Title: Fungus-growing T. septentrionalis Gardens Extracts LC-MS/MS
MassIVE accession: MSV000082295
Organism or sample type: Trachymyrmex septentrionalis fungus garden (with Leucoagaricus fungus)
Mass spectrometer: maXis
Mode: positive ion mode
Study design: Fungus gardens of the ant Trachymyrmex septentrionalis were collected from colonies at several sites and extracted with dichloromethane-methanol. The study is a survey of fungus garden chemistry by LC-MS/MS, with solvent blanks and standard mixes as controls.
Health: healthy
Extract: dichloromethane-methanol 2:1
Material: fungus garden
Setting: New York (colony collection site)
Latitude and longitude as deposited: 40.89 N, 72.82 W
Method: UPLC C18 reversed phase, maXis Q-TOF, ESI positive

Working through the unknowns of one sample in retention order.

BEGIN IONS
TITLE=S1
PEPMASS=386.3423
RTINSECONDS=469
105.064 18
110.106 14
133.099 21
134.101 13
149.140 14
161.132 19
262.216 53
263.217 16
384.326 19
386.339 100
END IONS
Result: By mass alone: 149.140 C5H17N4O+.

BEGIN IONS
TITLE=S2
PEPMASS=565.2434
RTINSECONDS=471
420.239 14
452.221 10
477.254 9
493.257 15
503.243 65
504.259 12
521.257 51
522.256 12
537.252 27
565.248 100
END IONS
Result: Losses from the precursor: CO to 537.252, CO2 to 521.257.

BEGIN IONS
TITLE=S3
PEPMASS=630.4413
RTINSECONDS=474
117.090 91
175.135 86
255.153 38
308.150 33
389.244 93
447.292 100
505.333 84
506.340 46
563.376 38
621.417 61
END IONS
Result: Not annotated.

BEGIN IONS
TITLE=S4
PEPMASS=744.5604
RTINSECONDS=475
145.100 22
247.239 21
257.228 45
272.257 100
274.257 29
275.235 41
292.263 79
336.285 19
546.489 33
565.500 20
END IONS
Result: Likely the lipid HexCer 35:2;O4 (C41H77NO10, [M+H]+). Estimated probability 0.86.
Peaks:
m/z 565.500 C39H65O2+
m/z 546.489 C35H64NO3+
m/z 292.263 C19H34NO+
m/z 275.235 C19H31O+
m/z 272.257 C16H34NO2+
m/z 257.228 C19H29+
m/z 145.100 C11H13+

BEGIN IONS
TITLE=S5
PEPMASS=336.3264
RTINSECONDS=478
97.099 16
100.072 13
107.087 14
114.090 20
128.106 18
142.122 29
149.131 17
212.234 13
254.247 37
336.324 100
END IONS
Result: Best ion formula, uncertain: C22H42NO+.

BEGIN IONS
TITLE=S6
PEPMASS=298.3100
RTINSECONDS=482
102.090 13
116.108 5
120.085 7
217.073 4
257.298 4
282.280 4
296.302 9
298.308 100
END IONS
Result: Ion formula C19H40NO+; adduct and structure open.

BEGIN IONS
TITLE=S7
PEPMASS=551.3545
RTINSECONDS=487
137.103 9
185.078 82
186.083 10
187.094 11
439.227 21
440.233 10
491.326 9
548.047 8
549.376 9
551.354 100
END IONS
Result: Ion C29H52NaO8+, likely [M+Na]+ of C29H52O8; structure open. A better scan would help confirm this. Estimated probability 0.75.
Peaks:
m/z 551.354 C29H52NaO8+ precursor
m/z 439.227 C21H36NaO8+
m/z 187.094 C7H16NaO4+
m/z 185.078 C7H14NaO4+

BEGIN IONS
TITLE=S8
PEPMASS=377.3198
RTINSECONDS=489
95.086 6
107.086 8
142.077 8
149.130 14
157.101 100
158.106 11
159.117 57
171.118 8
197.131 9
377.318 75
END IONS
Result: Best ion formula, uncertain: C28H41+. Estimated probability 0.75.
Peaks:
m/z 377.318 C28H41+ precursor
m/z 197.131 C15H17+
m/z 171.118 C13H15+
m/z 159.117 C12H15+
m/z 157.101 C12H13+
m/z 107.086 C8H11+
m/z 95.086 C7H11+

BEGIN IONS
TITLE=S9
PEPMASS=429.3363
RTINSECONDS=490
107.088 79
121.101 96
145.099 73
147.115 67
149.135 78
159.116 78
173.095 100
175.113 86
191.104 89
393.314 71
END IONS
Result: Ion C28H45O3+, likely [M+H]+ of C28H44O3; structure open. Estimated probability 0.74.
Peaks:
m/z 393.314 C28H41O+ (2 H2O lost)
m/z 175.113 C12H15O+
m/z 173.095 C12H13O+
m/z 159.116 C12H15+
m/z 121.101 C9H13+
Candidates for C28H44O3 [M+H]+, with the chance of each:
Ergosterol peroxide, CC(C)C(C)C=CC(C)C1CCC2C1(C)CCC1C23C=CC2(CC(O)CCC12C)OO3, p=29%
CC(C)CC=CC(C)C1CCC2C1(C)CCC1C23C=CC2(CC(C)(O)CCC12C)OO3, p=9%
CC(C)C(C)C=CC(C)C1CCC2(C)C1CCC1C3(C)CCC(O)CC34C=CC12OO4, p=4%
other, p=58%

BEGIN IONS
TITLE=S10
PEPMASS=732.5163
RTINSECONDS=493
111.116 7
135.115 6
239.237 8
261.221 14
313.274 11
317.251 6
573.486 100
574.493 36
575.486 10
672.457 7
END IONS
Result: Best ion formula, uncertain: C39H75NO9P+. Estimated probability 0.83.
Peaks:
m/z 672.457 C36H67NO8P+ (C3H8O lost)
m/z 574.493 C33H69NO4P+
m/z 573.486 C37H65O4+
m/z 313.274 C19H37O3+
m/z 261.221 C18H29O+
m/z 239.237 C16H31O+
m/z 111.116 C8H15+

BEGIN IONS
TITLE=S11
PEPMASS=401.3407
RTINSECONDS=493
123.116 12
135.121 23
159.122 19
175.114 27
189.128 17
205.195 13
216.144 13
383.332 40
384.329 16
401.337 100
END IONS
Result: Losses from the precursor: H2O to 383.332.

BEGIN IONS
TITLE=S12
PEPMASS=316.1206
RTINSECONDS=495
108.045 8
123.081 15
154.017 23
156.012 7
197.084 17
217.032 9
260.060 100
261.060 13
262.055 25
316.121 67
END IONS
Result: [M+H]+ of C17H18ClN3O, probably Bumetrizole, Cc1cc(-n2nc3ccc(Cl)cc3n2)c(O)c(C(C)(C)C)c1. Class: Azoles. Estimated probability 0.83.
Peaks:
m/z 316.121 C17H19ClN3O+ precursor
m/z 260.060 C13H11ClN3O+ from *c1cc(C)cc(-n2nc3ccc(Cl)cc3n2)c1O
m/z 197.084 C10H14ClN2+
m/z 154.017 C6H5ClN3+ from *n1nc2ccc(Cl)cc2n1
m/z 123.081 C8H11O+
m/z 108.045 C6H6NO+
Candidates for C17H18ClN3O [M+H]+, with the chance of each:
Bumetrizole, Cc1cc(-n2nc3ccc(Cl)cc3n2)c(O)c(C(C)(C)C)c1, p=83%
other, p=17%

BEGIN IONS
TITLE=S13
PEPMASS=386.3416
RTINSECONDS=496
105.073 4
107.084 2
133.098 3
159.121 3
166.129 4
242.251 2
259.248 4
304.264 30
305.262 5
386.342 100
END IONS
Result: Best ion formula, uncertain: C26H44NO+. Estimated probability 0.71.
Peaks:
m/z 386.342 C26H44NO+ precursor
m/z 304.264 C20H34NO+ (C6H10 lost)
Candidates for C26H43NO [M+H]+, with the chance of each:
CC(CN1CCCC1)C1CCC2C3CC=C4CC(O)CCC4(C)C3CCC12C, p=6%
CC(C1CCCCN1)C1CCC2C3CC=C4CC(O)CCC4(C)C3CCC12C, p=4%
CC1CCC2C(CCC3C2CCC2(C)C(C(=O)NC4CCCCC4)CCC32)C1, p=4%
C=CC1(C)CCC2C(CCC3C(C)(C(=O)NC4CCCCC4)CCCC23C)C1, p=4%
other, p=82%

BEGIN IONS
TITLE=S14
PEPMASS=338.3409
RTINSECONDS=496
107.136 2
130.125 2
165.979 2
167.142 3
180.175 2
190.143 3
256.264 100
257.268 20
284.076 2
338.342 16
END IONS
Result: [M+H]+ of C22H43NO; a weak lead is N-cyclohexylhexadecanamide, CCCCCCCCCCCCCCCC(=O)NC1CCCCC1 or something close to it. A better scan would help confirm this. Estimated probability 0.67.
Peaks:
m/z 338.342 C22H44NO+ precursor
m/z 256.264 C16H34NO+ (C6H10 lost)
Candidates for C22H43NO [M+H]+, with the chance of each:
N-cyclohexylhexadecanamide, CCCCCCCCCCCCCCCC(=O)NC1CCCCC1, p=67%
other, p=33%

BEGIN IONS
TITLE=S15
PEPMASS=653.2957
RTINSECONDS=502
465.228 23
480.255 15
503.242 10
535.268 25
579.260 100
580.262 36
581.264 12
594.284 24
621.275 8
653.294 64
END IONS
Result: Ion C37H41N4O7+, likely [M+H]+ of C37H40N4O7; structure open. Estimated probability 0.76.
Peaks:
m/z 653.294 C37H41N4O7+ precursor
m/z 621.275 C36H37N4O6+ (CH4O lost)
m/z 579.260 C34H35N4O5+ (C3H6O2 lost)
m/z 480.255 C32H34NO3+
Candidates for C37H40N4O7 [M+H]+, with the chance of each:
C=Cc1c2[nH]c(c1C)C=C1N=C(C(=C(O)C(=O)OC)C3=NC(=CC4=NC(=C2)C(C)=C4CC)C(C)=C3C(=O)OC)C(CCC(=O)OC)C1C, p=13%
other, p=87%

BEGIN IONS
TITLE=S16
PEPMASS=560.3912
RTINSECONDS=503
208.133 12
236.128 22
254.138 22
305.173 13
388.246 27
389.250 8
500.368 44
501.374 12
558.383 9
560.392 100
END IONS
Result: Ion C31H55NNaO6+, likely [M+Na]+ of C31H55NO6; structure open. Estimated probability 0.82.
Peaks:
m/z 560.392 C31H55NNaO6+ precursor
m/z 500.368 C29H51NNaO4+ (C2H4O2 lost)
m/z 388.246 C21H35NNaO4+
m/z 236.128 C13H18NO3+
m/z 208.133 C12H18NO2+

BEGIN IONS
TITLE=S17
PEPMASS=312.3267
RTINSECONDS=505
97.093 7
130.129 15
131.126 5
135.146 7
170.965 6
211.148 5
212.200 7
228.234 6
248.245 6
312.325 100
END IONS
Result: Ion formula C20H42NO+; adduct and structure open. A better scan would help confirm this.

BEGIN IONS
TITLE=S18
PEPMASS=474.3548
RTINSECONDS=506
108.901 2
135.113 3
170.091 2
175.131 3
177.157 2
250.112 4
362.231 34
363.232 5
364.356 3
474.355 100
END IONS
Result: Best ion formula, uncertain: C29H48NO4+. A better scan would help confirm this. Estimated probability 0.79.
Peaks:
m/z 474.355 C29H48NO4+ precursor
m/z 362.231 C21H32NO4+

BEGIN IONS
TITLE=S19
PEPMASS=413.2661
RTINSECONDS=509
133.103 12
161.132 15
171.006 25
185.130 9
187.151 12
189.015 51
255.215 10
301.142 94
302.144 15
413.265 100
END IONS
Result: [M+Na]+ of C24H38O4; a weak lead is Diisooctyl phthalate, CC(C)CCCCCOC(=O)c1ccccc1C(=O)OCCCCCC(C)C or something close to it. Estimated probability 0.55.
Peaks:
m/z 413.265 C24H38NaO4+ precursor
m/z 301.142 C16H22NaO4+
m/z 189.015 C8H6NaO4+
m/z 161.132 C12H17+
Candidates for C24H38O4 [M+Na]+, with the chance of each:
Dioctyl Phthalate, CCCCCCCCOC(=O)c1ccccc1C(=O)OCCCCCCCC, p=30%
Diisooctyl phthalate, CC(C)CCCCCOC(=O)c1ccccc1C(=O)OCCCCCC(C)C, p=24%
other, p=46%

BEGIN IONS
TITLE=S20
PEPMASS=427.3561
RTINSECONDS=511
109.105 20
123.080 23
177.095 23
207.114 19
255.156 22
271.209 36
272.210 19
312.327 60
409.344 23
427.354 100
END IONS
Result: Best ion formula, uncertain: C29H47O2+. Much of the strong signal is not assigned to this ion.

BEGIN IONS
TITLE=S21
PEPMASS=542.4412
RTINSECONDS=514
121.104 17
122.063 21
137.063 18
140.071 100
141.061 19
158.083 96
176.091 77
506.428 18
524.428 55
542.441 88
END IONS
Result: Best ion formula, uncertain: C31H60NO6+.

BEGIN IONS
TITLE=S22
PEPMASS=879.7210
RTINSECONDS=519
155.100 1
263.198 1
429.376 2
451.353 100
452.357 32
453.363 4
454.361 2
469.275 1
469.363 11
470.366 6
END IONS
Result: Best ion formula, uncertain: C58H96NaO4+. Estimated probability 0.88.
Peaks:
m/z 469.363 C29H50NaO3+
m/z 451.353 C29H48NaO2+

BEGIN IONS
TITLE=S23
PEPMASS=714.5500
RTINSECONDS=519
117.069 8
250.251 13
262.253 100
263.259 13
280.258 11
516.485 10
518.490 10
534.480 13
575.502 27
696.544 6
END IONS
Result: A weak lead: HexCer 34:2;O3, C40H75NO9, [M+H]+. Estimated probability 0.59.
Peaks:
m/z 696.544 C40H74NO8+ (H2O lost)
m/z 575.502 C37H67O4+
m/z 534.480 C38H62O+•
m/z 518.490 C34H64NO2+
m/z 262.253 C18H32N+
m/z 117.069 C9H9+

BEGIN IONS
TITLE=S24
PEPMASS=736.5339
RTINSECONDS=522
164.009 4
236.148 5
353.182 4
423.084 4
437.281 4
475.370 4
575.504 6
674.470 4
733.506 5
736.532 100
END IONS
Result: A weak lead: HexCer 34:2;O3, C40H75NO9, [M+Na]+. This ion alone may not settle the call. Estimated probability 0.54.
Peaks:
m/z 736.532 C40H75NNaO9+ precursor
m/z 353.182 C15H29O9+
m/z 236.148 C10H22NO5+
m/z 164.009 C6H5NaO4+•

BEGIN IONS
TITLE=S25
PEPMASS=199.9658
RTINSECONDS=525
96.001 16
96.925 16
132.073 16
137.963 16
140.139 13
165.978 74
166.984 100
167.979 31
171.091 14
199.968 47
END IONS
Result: Ion formula C7H6NS3+; adduct and structure open. A better scan would help confirm this. Much of the strong signal is not assigned to this ion.

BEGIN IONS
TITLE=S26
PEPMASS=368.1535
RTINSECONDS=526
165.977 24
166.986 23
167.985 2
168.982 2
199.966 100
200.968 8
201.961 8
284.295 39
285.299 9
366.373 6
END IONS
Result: Best ion formula, uncertain: C19H30NS3+. Much of the strong signal is not assigned to this ion.

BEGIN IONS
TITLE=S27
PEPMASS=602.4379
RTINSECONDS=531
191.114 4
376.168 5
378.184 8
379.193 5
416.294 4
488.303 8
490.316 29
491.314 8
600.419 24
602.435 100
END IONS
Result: Best ion formula, uncertain: C34H61NNaO6+.

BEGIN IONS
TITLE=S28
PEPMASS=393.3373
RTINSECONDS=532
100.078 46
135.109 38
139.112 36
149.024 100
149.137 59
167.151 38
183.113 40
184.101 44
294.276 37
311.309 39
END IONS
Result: Best ion formula, uncertain: C25H45O3+. A better scan would help confirm this.

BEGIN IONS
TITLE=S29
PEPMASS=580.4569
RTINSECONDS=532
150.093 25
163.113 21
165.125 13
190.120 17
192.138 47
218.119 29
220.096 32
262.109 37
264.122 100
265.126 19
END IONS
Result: Best ion formula, uncertain: C34H62NO6+. This ion alone may not settle the call. Estimated probability 0.64.
Peaks:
m/z 264.122 C14H18NO4+
m/z 262.109 C14H16NO4+
m/z 220.096 C12H14NO3+
m/z 218.119 C13H16NO2+
m/z 192.138 C12H18NO+
m/z 163.113 C11H15O+

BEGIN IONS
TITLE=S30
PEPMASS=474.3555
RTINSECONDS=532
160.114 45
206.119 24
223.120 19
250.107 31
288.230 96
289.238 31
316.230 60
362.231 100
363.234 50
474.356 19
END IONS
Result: Best ion formula, uncertain: C29H48NO4+. Estimated probability 0.81.
Peaks:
m/z 474.356 C29H48NO4+ precursor
m/z 362.231 C21H32NO4+
m/z 316.230 C20H30NO2+
m/z 289.238 C16H33O4+
m/z 250.107 C13H16NO4+
m/z 223.120 C12H17NO3+•
m/z 206.119 C12H16NO2+

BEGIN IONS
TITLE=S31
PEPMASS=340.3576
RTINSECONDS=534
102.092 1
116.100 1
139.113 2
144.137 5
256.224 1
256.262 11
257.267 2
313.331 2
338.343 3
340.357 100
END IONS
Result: Ion C22H46NO+, likely [M+H]+ of C22H45NO; structure open. Estimated probability 0.89.
Peaks:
m/z 340.357 C22H46NO+ precursor
m/z 256.262 C16H34NO+ (C6H12 lost)
m/z 144.137 C8H18NO+
m/z 139.113 C9H15O+
m/z 102.092 C5H12NO+
Candidates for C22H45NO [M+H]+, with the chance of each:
N-hexylhexadecanamide, CCCCCCCCCCCCCCCC(=O)NCCCCCC, p=38%
N-tetradecyloctanamide, CCCCCCCCCCCCCCNC(=O)CCCCCCC, p=6%
other, p=56%

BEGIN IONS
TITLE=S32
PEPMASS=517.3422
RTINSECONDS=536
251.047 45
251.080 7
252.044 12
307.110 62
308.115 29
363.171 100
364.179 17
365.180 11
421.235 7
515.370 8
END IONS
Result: Ion C31H50O4P+, likely [M+H]+ of C31H49O4P; structure open. Estimated probability 0.90.
Peaks:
m/z 364.179 C20H29O4P+•
m/z 363.171 C20H28O4P+
m/z 307.110 C16H20O4P+
Candidates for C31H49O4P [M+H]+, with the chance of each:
CC(C)OP(=O)(Oc1ccc(C(C)(C)C)cc1C(C)(C)C)Oc1ccc(C(C)(C)C)cc1C(C)(C)C (in silico), p=14%
CCCOP(=O)(Oc1ccc(C(C)(C)C)cc1C(C)(C)C)Oc1ccc(C(C)(C)C)cc1C(C)(C)C (in silico), p=6%
other, p=80%

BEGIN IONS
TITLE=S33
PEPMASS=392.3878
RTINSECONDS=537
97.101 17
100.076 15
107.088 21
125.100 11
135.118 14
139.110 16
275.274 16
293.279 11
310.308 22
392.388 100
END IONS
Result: Best ion formula, uncertain: C26H50NO+. A better scan would help confirm this.

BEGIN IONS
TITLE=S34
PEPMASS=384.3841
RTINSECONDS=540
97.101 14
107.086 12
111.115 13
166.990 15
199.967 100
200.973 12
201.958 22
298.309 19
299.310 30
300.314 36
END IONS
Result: Best ion formula, uncertain: C24H50NO2+. Much of the strong signal is not assigned to this ion.
